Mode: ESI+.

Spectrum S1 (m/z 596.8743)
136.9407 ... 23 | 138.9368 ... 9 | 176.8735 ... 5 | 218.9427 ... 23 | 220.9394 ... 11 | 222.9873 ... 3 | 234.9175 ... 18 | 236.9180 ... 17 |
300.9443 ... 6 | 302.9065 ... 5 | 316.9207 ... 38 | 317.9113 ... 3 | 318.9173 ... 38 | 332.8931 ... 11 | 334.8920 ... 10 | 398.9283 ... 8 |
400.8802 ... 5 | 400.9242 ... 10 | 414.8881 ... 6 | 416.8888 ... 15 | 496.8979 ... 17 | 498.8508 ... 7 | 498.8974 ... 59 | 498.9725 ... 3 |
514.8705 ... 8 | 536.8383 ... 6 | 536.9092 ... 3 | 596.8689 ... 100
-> Reads as inorganic or metal-containing ion. Elutes at 26 s.

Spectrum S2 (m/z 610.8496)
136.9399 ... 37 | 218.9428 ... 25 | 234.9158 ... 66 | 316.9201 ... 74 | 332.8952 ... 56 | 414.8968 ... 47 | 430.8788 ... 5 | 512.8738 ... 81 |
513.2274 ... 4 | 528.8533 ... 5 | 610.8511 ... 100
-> Reads as inorganic or metal-containing ion. Elutes at 27 s.

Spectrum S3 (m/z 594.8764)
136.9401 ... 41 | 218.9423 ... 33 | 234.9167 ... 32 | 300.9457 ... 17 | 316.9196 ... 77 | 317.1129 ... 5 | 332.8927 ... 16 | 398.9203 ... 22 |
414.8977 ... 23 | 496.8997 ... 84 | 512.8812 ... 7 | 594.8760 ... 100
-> Reads as inorganic or metal-containing ion. Elutes at 26 s.

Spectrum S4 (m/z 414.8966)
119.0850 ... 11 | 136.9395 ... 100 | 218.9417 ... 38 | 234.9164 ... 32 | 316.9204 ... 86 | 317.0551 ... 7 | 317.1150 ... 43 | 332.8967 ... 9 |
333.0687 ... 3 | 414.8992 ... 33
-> Reads as inorganic or metal-containing ion. Elutes at 29 s.

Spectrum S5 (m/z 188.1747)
58.0686 ... 2 | 72.0457 ... 5 | 72.0829 ... 41 | 84.0805 ... 1 | 100.0762 ... 38 (C5H10NO+) | 112.1109 ... 2 | 114.0935 ... 2 | 117.1032 ... 6 (C5H13N2O+) |
171.1020 ... 2 | 171.1486 ... 37 (C9H19N2O+) | 188.1759 ... 100 (C9H22N3O+ precursor)
-> The ion is C9H22N3O+. Likely class: Carboximidic acids and derivatives. This scan alone may not settle the call. Elutes at 30 s.

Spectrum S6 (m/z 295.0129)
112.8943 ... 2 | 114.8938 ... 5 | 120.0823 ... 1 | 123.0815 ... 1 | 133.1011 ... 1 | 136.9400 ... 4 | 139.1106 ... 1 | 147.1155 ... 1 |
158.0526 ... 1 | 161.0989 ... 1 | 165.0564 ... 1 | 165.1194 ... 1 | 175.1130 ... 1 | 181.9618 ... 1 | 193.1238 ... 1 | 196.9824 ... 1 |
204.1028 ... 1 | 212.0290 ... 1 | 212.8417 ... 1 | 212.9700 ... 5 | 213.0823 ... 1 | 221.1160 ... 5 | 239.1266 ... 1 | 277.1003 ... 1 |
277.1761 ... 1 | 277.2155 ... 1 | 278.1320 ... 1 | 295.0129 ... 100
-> Reads as inorganic or metal-containing ion. This scan alone may not settle the call. Elutes at 28 s.

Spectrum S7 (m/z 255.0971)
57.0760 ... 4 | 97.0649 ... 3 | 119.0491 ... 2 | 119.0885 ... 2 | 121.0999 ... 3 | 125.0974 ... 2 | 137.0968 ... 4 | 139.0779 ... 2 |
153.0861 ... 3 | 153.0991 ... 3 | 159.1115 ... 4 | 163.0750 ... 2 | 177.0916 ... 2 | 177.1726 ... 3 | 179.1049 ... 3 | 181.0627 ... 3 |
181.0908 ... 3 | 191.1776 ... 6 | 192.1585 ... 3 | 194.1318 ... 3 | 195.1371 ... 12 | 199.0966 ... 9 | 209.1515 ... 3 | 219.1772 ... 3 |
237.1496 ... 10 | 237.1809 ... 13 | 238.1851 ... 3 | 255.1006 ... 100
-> Tentative composition C14H16NaO3+. The call may need more than this one scan. Elutes at 30 s.

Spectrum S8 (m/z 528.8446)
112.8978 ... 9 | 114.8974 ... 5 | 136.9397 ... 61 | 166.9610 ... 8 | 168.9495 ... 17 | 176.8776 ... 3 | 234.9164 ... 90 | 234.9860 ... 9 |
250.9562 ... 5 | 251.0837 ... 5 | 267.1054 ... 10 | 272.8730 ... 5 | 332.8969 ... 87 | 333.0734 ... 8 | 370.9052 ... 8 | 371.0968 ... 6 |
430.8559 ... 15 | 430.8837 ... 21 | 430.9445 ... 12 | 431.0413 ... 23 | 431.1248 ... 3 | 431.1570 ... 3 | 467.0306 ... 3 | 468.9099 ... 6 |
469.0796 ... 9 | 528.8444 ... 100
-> Reads as inorganic or metal-containing ion. This scan alone may not settle the call. Elutes at 29 s.

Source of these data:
Species: Homo sapiens
Time: 24 hours
Method: positive mode QTOF
Medium: delipidated serum DMEM
Treatment: BSA-oleic acid
Strain: HuH-7_Lok
Genotype: TM6SF2 wild type overexpression
Dose: 200 uM
Material: cells
Data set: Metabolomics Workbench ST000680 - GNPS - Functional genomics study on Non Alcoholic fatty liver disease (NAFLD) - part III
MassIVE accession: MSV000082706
